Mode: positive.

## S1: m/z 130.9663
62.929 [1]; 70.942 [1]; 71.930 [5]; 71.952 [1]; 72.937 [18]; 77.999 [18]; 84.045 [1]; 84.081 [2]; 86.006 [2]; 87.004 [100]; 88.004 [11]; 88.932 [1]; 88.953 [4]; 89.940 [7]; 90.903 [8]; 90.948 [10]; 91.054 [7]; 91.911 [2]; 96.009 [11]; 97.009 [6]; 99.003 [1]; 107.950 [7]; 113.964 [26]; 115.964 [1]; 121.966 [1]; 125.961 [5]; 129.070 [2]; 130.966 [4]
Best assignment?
Likely iron adduct ion: FeC2H5NO2+. This scan alone may not settle the call. (p = 0.95). Retention time: 331 s.

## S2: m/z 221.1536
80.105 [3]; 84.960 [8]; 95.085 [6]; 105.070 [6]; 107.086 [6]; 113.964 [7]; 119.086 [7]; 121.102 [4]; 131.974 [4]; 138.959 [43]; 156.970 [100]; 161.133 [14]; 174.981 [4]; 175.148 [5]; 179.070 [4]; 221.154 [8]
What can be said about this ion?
Tentative composition C14H21O2+. Much of the strong signal is not assigned to this ion. Retention time: 333 s.

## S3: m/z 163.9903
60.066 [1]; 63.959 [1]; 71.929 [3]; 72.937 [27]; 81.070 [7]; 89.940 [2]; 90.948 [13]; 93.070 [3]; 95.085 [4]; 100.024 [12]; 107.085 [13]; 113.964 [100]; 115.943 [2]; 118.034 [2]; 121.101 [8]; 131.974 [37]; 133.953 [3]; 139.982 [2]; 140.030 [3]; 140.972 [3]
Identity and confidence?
Likely inorganic or metal-containing ion. (p = 0.80). Retention time: 344 s.

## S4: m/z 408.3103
81.070 [5] [C6H9+]; 95.085 [6] [C7H11+]; 107.085 [7] [C8H11+]; 109.101 [4] [C8H13+]; 119.086 [4] [C9H11+]; 121.101 [6] [C9H13+]; 133.102 [4]; 135.117 [4]; 145.102 [4] [C11H13+]; 147.116 [6] [C11H15+]; 159.117 [7] [C12H15+]; 161.132 [5] [C12H17+]; 173.132 [5] [C13H17+]; 199.149 [4]; 211.149 [4]; 213.163 [8] [C16H21+ (loss of C8H21NO4)]; 241.196 [3]; 243.211 [3]; 285.222 [4]; 313.216 [3]; 319.241 [9] [C24H31+ (loss of H11NO4)]; 337.252 [45] [C24H33O+ (loss of H9NO3)]; 338.254 [6]; 355.263 [100] [C24H35O2+ (loss of 2 H2O + NH3)]; 356.266 [11]; 373.273 [33] [C24H37O3+ (loss of H2O + NH3)]; 374.278 [4]; 408.308 [8] [precursor]
What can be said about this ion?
[M+NH4]+ of C24H38O4; a weak lead is 7alpha-hydroxy-3-oxo-5beta-cholan-24-oate, CC(CCC(=O)O)C1CCC2C3C(O)CC4CC(=O)CCC4(C)C3CCC12C or something close to it. Likely class: Steroids and steroid derivatives. (p = 0.68). Retention time: 349 s.
Chance of each structure for C24H38O4 [M+NH4]+: Apocholic acid, CC(CCC(=O)O)C1CCC2=C3CCC4CC(O)CCC4(C)C3CC(O)C21C, p=0.30 | 7alpha-hydroxy-3-oxo-5beta-cholan-24-oate, CC(CCC(=O)O)C1CCC2C3C(O)CC4CC(=O)CCC4(C)C3CCC12C, p=0.12 | none of these, p=0.58

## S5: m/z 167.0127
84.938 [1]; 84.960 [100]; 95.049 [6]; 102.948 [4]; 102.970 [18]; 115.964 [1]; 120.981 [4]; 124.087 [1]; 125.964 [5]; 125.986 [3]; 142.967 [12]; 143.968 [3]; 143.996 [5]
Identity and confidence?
Likely inorganic or metal-containing ion. (p = 0.80). Retention time: 340 s.

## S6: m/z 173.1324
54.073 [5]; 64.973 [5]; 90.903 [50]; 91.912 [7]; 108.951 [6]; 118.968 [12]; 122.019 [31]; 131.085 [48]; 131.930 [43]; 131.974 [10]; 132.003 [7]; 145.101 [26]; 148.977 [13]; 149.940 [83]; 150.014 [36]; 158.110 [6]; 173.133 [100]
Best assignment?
Tentative composition C13H17+. Much of the strong signal is not assigned to this ion. Retention time: 334 s.

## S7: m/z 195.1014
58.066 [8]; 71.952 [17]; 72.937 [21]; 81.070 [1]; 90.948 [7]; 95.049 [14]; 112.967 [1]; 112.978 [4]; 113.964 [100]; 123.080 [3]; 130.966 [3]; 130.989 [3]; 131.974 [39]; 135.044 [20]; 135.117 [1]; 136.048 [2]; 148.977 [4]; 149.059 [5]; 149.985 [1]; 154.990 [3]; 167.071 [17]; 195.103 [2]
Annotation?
Ion C11H15O3+, likely [M+H]+ of C11H14O3; structure open. Much of the strong signal is not assigned to this ion. Retention time: 335 s.

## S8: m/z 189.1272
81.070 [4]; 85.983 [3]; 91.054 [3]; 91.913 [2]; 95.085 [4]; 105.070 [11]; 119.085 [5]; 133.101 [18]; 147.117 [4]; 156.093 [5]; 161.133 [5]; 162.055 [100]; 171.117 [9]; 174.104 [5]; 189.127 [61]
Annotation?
The ion is C13H17O+. Retention time: 333 s.

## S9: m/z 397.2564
56.977 [5]; 91.912 [7]; 93.070 [8] [C7H9+]; 95.085 [26] [C7H11+]; 107.085 [9] [C8H11+]; 119.085 [32] [C9H11+]; 121.101 [9] [C9H13+]; 135.116 [8] [C10H15+]; 149.133 [7] [C11H17+]; 258.008 [7]; 281.222 [9]; 310.692 [7]; 397.257 [100] [precursor]
Best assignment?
Tentative composition C22H37O6+. This scan alone may not settle the call. (p = 0.65). Retention time: 346 s.

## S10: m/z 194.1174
53.955 [1]; 58.066 [19] [C3H8N+ (loss of C8H8O2)]; 67.054 [1]; 70.942 [1]; 71.941 [1]; 71.952 [7]; 95.049 [8] [C6H7O+ (loss of C5H9NO)]; 95.086 [1]; 107.049 [2]; 111.968 [11]; 112.978 [3]; 129.978 [2]; 130.966 [2]; 130.989 [2]; 135.044 [69] [C8H7O2+ (loss of C3H9N)]; 147.116 [1]; 148.977 [5]; 149.060 [2]; 167.070 [11]; 194.117 [100] [precursor]
What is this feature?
[M]+ of C11H16NO2; a weak lead is (4-carboxyphenyl)methyl-trimethylazanium, C[N+](C)(C)Cc1ccc(C(=O)O)cc1 or something close to it. (p = 0.52). Retention time: 332 s.
Chance of each structure for C11H16NO2 [M]+: (4-carboxyphenyl)methyl-trimethylazanium, C[N+](C)(C)Cc1ccc(C(=O)O)cc1, p=0.48 | (3-carboxyphenyl)methyl-trimethylazanium, C[N+](C)(C)Cc1cccc(C(=O)O)c1, p=0.06 | none of these, p=0.46

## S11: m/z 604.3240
65.666 [4]; 125.681 [4]; 161.400 [5]; 212.395 [4]; 214.047 [100] [C10H9NNaO3+]; 413.266 [21]; 604.322 [26] [precursor]
Best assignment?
Ion C34H47NNaO7+, likely [M+Na]+ of C34H47NO7; structure open. (p = 0.83). Retention time: 354 s.
Chance of each structure for C34H47NO7 [M+Na]+: CC(CCC(=O)O)C1CCC2C3C(O)CC4CC(OC(=O)CC5C(=O)Nc6ccccc65)CCC4(C)C3CC(O)C12C (in silico), p=0.20 | none of these, p=0.80

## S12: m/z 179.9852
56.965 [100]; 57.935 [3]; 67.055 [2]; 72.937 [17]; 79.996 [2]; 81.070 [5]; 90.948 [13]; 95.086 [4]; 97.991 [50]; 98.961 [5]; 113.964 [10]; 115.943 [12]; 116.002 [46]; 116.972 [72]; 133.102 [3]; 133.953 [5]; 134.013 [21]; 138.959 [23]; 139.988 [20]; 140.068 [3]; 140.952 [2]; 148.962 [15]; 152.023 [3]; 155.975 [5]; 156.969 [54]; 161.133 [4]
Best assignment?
Likely inorganic or metal-containing ion. (p = 0.80). Retention time: 339 s.

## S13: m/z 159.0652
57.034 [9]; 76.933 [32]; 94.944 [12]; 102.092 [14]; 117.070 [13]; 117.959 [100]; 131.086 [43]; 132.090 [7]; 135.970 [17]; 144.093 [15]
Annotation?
Likely inorganic or metal-containing ion. This scan alone may not settle the call. (p = 0.78). Retention time: 352 s.

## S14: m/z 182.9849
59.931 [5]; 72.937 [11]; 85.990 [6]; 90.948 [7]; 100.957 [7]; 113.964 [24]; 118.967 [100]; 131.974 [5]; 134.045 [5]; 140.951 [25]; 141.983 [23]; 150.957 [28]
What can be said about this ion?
Likely inorganic or metal-containing ion. (p = 0.80). Retention time: 331 s.

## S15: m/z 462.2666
79.055 [6] [C6H7+]; 93.070 [9] [C7H9+]; 95.086 [7] [C7H11+]; 105.070 [9] [C8H9+]; 107.085 [17] [C8H11+]; 119.085 [6] [C9H11+]; 121.101 [5] [C9H13+]; 126.022 [100] [C2H8NO3S+]; 131.086 [7] [C10H11+]; 133.101 [10] [C10H13+]; 145.101 [7] [C11H13+]; 157.101 [7] [C12H13+]; 159.117 [22] [C12H15+]; 169.101 [7] [C13H13+]; 185.132 [7] [C14H17+]; 199.148 [25] [C15H19+]; 208.064 [27] [C7H14NO4S+]; 209.133 [45] [C16H17+]; 213.164 [21] [C16H21+]; 225.164 [8] [C17H21+]; 227.143 [34] [C16H19O+]; 227.179 [18] [C17H23+]; 241.195 [10] [C18H25+]; 295.241 [6] [C22H31+ (loss of C4H9NO4S)]; 309.254 [5]; 319.241 [56] [C24H31+ (loss of C2H9NO4S)]; 337.252 [92] [C24H33O+ (loss of C2H7NO3S)]; 462.267 [96] [precursor]
What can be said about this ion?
Tentative composition C26H40NO4S+. (p = 0.64). Retention time: 351 s.

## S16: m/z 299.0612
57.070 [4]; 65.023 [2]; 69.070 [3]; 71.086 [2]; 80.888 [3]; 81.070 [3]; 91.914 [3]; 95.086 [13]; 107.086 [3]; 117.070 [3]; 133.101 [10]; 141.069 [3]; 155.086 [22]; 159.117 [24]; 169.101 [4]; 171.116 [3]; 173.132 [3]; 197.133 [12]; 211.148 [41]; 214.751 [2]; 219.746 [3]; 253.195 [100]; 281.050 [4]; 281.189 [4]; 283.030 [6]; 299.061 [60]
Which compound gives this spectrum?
Likely metal adduct ion. This scan alone may not settle the call. (p = 0.73). Retention time: 354 s.

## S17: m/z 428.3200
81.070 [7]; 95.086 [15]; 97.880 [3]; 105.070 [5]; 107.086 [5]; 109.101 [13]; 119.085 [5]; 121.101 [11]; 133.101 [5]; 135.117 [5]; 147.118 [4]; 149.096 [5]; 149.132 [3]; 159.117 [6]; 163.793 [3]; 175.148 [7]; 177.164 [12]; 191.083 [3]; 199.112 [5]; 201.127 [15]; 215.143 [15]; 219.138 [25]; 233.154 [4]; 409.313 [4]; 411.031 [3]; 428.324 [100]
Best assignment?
Ranked ion formulas (unconfirmed): C24H46NO3S+, score 0.62. The first would be C24H45NO3S as [M+H]+. If C24H46NO3S+: fragments: 233.154 C15H21O2+, 219.138 C14H19O2+, 215.143 C15H19O+, 201.127 C14H17O+, 199.112 C14H15O+, 177.164 C13H21+, 175.148 C13H19+, 159.117 C12H15+, 149.132 C11H17+, 149.096 C10H13O+, 147.118 C11H15+, 135.117 C10H15+, 133.101 C10H13+, 121.101 C9H13+, 119.085 C9H11+, 109.101 C8H13+, 107.086 C8H11+, 105.070 C8H9+, 95.086 C7H11+, 81.070 C6H9+. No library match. Retention time: 346 s.

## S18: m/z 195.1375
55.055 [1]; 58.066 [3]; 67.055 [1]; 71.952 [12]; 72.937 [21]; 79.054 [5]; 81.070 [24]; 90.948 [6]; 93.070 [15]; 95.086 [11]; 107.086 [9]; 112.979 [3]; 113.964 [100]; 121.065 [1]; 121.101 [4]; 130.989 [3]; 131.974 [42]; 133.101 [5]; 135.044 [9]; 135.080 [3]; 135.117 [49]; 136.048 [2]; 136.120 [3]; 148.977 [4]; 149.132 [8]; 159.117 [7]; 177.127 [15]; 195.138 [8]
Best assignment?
Ion C12H19O2+, likely [M+H]+ of C12H18O2; structure open. Much of the strong signal is not assigned to this ion. Retention time: 345 s.

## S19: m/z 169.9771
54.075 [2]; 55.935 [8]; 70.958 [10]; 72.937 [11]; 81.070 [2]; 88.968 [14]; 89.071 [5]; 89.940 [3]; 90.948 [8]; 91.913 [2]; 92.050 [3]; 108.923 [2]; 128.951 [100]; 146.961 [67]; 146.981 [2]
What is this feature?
Likely inorganic or metal-containing ion. (p = 0.80). Retention time: 335 s.

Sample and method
Source: Mus musculus
Instrument: Q Exactive
Extract: methanol-water (1:1)
Time: post stress
Treatment: MV
Method: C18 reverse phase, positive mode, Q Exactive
Sleep: sleep deprivation
Strain: C57BL/6N
Material: stool
Latitude and longitude as deposited: 42.06 N, 87.67 W
Study: ONR Primary - Stool
